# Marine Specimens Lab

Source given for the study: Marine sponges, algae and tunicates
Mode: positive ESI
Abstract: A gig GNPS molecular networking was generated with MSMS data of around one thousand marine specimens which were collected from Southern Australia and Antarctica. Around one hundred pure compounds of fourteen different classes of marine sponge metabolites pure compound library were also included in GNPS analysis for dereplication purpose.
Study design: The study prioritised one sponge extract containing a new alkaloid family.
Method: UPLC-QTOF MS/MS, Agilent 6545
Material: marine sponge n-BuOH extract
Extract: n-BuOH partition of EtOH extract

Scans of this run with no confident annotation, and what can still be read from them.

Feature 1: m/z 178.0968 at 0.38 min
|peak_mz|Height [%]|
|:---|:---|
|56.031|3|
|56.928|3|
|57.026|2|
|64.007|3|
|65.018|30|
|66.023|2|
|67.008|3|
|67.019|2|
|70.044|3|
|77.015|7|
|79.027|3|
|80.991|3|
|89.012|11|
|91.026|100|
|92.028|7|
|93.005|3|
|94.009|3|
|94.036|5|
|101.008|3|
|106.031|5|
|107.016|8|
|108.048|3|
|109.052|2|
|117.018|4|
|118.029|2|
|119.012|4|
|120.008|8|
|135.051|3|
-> Likely formula C9H11N3O ([M+H]+, ion C9H12N3O+). Much of the strong signal is not assigned to this ion.

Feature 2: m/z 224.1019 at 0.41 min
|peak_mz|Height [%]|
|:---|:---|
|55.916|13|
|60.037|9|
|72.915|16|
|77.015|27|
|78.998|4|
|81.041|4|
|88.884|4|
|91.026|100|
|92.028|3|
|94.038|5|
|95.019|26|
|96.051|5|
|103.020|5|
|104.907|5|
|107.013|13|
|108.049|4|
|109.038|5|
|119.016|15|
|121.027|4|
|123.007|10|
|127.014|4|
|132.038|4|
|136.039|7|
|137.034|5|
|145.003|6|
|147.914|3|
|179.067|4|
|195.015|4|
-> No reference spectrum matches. Tentative formulas, best first: C10H14N3O3+ (50% of fragment height).

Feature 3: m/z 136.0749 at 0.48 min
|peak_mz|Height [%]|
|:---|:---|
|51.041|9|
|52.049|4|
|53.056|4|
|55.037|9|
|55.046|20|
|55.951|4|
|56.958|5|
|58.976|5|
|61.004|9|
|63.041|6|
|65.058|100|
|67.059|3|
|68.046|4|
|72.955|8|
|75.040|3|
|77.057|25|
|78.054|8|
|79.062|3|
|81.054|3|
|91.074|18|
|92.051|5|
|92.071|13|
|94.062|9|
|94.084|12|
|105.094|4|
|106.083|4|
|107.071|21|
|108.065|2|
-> Best ion formula, uncertain: C8H10NO+. Much of the strong signal is not assigned to this ion.
